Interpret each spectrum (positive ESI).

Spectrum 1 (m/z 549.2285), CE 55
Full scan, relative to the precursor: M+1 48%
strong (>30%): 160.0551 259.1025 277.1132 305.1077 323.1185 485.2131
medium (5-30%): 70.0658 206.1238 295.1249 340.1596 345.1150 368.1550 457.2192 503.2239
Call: Neutral losses: CH2O2 to 503.2239, CH2O2 + H2O to 485.2131. Fragments with one fitting formula: 70.0658 C4H8N+. No formula scored well. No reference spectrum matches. RT = 4.6 min

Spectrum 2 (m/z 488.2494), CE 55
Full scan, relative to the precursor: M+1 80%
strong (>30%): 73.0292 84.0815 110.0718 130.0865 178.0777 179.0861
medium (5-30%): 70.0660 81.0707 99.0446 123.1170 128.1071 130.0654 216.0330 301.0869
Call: Fragments with one fitting formula: 130.0865 C6H12NO2+, 130.0654 C9H8N+, 128.1071 C7H14NO+, 123.1170 C9H15+, 110.0718 C5H8N3+, 99.0446 C5H7O2+, 84.0815 C5H10N+, 81.0707 C6H9+, 73.0292 C3H5O2+. No formula scored well. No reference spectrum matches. RT = 4.6 min

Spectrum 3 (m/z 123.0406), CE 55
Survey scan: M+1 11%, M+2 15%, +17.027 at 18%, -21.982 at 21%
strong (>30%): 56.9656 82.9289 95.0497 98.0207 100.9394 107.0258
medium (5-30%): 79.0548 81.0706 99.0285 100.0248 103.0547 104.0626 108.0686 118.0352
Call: No formula scored well. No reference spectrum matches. RT = 4.8 min

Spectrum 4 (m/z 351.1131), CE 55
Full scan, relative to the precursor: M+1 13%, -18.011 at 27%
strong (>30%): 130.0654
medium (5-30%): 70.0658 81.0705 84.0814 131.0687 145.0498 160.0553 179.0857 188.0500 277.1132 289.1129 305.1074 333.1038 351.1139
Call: Neutral losses: C2H2O3 to 277.1132. Fragments with one fitting formula: 130.0654 C9H8N+, 84.0814 C5H10N+, 81.0705 C6H9+, 70.0658 C4H8N+. Candidate ion formulas, none certain: C15H19N4O4S+ (89% of fragment height). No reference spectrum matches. RT = 4.8 min

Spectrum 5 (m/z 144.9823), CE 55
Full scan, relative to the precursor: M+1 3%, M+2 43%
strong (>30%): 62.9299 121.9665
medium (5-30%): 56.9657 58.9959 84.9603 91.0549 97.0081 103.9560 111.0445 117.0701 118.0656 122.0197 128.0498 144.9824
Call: Likely inorganic or metal-containing ion. RT = 4.8 min

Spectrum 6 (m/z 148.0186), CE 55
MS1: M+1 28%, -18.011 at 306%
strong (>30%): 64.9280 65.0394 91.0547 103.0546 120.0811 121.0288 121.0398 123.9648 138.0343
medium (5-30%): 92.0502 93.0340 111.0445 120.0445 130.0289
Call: No formula scored well. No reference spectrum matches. RT = 4.6 min

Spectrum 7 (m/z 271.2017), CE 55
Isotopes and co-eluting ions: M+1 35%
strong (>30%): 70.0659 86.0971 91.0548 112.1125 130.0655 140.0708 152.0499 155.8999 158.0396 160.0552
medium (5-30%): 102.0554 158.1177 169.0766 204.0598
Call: Fragments with one fitting formula: 158.1177 C8H16NO2+, 140.0708 C7H10NO2+, 112.1125 C7H14N+, 102.0554 C4H8NO2+, 86.0971 C5H12N+. No formula scored well. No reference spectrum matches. RT = 4.8 min

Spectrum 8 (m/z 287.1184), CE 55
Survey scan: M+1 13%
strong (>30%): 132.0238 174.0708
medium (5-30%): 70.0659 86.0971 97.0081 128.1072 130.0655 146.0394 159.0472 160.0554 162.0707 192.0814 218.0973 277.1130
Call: Fragments with one fitting formula: 128.1072 C7H14NO+, 86.0971 C5H12N+. No formula scored well. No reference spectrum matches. RT = 4.7 min

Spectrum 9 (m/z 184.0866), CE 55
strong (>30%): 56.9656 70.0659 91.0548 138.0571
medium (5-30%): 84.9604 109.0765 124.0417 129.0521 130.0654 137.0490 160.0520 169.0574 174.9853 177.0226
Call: Fragments with one fitting formula: 130.0654 C9H8N+, 109.0765 C6H9N2+, 91.0548 C7H7+. No formula scored well. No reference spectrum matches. RT = 4.7 min

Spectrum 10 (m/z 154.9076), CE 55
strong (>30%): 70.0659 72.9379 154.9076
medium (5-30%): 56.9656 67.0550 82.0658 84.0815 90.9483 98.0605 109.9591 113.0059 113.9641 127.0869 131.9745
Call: No formula scored well. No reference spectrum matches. The spectrum may be mixed. RT = 4.7 min

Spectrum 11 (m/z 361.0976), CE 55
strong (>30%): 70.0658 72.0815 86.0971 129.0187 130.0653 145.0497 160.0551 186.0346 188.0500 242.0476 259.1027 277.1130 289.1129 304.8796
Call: Fragments with one fitting formula: 130.0653 C9H8N+, 129.0187 C5H5O4+, 86.0971 C5H12N+, 72.0815 C4H10N+, 70.0658 C4H8N+. No formula scored well. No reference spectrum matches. The spectrum may be mixed. RT = 4.8 min

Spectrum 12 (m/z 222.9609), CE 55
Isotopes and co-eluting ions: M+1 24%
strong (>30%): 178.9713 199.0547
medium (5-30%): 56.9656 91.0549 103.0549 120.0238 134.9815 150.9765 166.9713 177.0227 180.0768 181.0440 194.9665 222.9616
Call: Likely inorganic or metal-containing ion. RT = 4.6 min

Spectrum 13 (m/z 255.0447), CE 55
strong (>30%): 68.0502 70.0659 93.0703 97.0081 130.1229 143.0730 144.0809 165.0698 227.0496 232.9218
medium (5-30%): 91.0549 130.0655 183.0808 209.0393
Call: Neutral losses: CO to 227.0496. Fragments with one fitting formula: 130.0655 C9H8N+, 93.0703 C7H9+, 91.0549 C7H7+, 70.0659 C4H8N+, 68.0502 C4H6N+. No formula scored well. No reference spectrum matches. The spectrum may be mixed. RT = 4.8 min

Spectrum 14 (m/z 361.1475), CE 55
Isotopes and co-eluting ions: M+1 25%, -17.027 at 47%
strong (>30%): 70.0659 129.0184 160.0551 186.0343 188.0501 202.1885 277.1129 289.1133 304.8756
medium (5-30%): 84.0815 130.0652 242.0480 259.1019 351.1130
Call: Fragments with one fitting formula: 130.0652 C9H8N+, 84.0815 C5H10N+, 70.0659 C4H8N+. No formula scored well. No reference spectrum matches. RT = 4.8 min

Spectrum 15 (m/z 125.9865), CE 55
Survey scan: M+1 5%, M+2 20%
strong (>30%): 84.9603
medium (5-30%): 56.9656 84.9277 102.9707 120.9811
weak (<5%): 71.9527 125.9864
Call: Probably not a sample metabolite as such: calcium adduct ion, CaC3H4NO2+. RT = 4.7 min

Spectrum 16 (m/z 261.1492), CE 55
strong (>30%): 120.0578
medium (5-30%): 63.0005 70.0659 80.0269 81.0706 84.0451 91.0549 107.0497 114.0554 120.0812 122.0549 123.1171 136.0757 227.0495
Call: Fragments with one fitting formula: 123.1171 C9H15+, 107.0497 C7H7O+, 91.0549 C7H7+, 84.0451 C4H6NO+, 81.0706 C6H9+, 70.0659 C4H8N+. No formula scored well. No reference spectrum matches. RT = 4.7 min

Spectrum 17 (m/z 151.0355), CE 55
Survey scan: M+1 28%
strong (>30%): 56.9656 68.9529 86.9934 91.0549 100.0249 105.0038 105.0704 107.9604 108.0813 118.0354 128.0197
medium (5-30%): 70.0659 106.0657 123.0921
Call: No formula scored well. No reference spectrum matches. RT = 4.7 min

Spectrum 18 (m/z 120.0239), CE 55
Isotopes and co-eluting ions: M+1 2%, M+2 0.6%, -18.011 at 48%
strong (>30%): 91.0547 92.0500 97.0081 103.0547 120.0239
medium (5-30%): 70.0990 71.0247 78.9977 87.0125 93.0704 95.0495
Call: Fragments with one fitting formula: 71.0247 C2H3N2O+. No formula scored well. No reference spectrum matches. RT = 4.7 min

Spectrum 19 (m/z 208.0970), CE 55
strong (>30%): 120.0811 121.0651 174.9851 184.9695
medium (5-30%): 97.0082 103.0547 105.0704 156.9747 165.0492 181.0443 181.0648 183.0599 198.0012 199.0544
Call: Ion C11H14NO3+, likely [M+H]+ of C11H13NO3; structure open. Some main peaks are unassigned, so the spectrum may be mixed. The spectrum may be mixed. RT = 4.7 min

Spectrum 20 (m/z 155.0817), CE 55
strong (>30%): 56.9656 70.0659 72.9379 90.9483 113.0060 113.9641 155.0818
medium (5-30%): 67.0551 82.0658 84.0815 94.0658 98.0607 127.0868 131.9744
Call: Ion formula probably C7H11N2O2+. The spectrum may be mixed. RT = 4.7 min

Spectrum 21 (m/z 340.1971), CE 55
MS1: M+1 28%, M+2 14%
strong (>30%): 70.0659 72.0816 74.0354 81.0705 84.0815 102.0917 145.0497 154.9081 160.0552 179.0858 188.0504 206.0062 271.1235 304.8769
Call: Fragments with one fitting formula: 102.0917 C5H12NO+, 84.0815 C5H10N+, 81.0705 C6H9+. No formula scored well. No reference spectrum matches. RT = 4.7 min

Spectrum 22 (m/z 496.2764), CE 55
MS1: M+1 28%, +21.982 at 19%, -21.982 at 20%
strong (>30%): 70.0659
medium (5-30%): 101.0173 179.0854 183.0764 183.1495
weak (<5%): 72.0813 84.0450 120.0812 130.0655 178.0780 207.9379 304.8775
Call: Ion C23H38N5O7+, likely [M+H]+ of C23H37N5O7; structure open. RT = 4.8 min.
Annotated peaks: 70.0659 = C4H8N+; 179.0854 = C14H11+; 183.0764 = C8H11N2O3+; 183.1495 = C10H19N2O+
Candidates for C23H37N5O7 [M+H]+, with the chance of each: CC(C)CC(NC(=O)C1CCCN1C(=O)CNC(=O)C1CCC(=O)N1)C(=O)NC(C(=O)O)C(C)C (in silico): 0.09; Mullinamide A, CCC(C)C1NC(=O)C2CCCN2C(=O)CNC(=O)C(CCC(=O)O)NC(=O)C(C(C)C)NC1=O: 0.03; CCC(C)C(NC(=O)C1CCCN1C(=O)CNC(=O)C1CCC(=O)N1)C(=O)NC(C(=O)O)C(C)C (in silico): 0.03; something else: 0.85

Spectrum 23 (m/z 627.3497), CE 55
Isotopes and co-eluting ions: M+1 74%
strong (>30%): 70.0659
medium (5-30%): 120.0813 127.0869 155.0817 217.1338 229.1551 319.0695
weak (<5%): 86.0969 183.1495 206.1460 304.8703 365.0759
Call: Fragments with one fitting formula: 155.0817 C7H11N2O2+, 127.0869 C6H11N2O+, 120.0813 C8H10N+, 70.0659 C4H8N+. Candidate ion formulas, none certain: C31H51N2O11+ (81% of fragment height). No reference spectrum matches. RT = 4.7 min

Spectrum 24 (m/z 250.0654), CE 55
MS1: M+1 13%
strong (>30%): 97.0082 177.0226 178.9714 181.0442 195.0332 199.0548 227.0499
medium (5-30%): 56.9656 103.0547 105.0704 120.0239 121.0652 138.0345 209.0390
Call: Fragments with one fitting formula: 121.0652 C8H9O+, 105.0704 C8H9+, 103.0547 C8H7+. No formula scored well. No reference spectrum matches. RT = 4.8 min

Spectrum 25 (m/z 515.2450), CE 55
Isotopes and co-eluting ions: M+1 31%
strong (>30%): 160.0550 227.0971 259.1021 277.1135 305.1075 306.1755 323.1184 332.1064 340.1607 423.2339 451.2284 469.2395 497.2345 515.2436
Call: No formula scored well. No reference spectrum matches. RT = 4.6 min

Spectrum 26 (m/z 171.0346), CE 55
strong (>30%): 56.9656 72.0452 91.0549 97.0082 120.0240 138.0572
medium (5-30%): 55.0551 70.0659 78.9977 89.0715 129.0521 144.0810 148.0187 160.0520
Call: Fragments with one fitting formula: 91.0549 C7H7+. No formula scored well. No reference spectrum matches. The spectrum may be mixed. RT = 4.6 min

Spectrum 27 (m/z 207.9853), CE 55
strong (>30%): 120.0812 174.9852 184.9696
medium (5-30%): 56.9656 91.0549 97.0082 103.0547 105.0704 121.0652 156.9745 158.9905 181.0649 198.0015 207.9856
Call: Likely inorganic or metal-containing ion. This scan alone may not settle the call. The spectrum may be mixed. RT = 4.7 min

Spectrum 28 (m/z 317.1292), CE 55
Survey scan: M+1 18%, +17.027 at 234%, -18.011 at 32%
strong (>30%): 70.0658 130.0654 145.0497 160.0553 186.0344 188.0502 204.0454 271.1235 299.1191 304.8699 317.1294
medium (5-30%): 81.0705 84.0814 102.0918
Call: Neutral losses: H2O to 299.1191, CH2O2 to 271.1235. Fragments with one fitting formula: 130.0654 C9H8N+, 102.0918 C5H12NO+, 84.0814 C5H10N+, 81.0705 C6H9+, 70.0658 C4H8N+. No formula scored well. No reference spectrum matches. RT = 4.6 min

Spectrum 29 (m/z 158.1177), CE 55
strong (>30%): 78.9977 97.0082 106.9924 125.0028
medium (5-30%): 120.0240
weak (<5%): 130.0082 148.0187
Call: Ion formula probably C8H16NO2+. Some main peaks are unassigned, so the spectrum may be mixed. The spectrum may be mixed. RT = 4.6 min

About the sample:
Species: Bacteroides thetaiotaomicron
Mass spectrometer: Thermo Q-Exactive HF
Treatment: 13C-labelled inulin tracer
Material: microbial cells
Time: 24 h
Method: Fmoc-derivatization-LC-HRMS
Strain: ATCC 29148
Sample: sample source: Bacteroides thetaiotaomicron cells
Data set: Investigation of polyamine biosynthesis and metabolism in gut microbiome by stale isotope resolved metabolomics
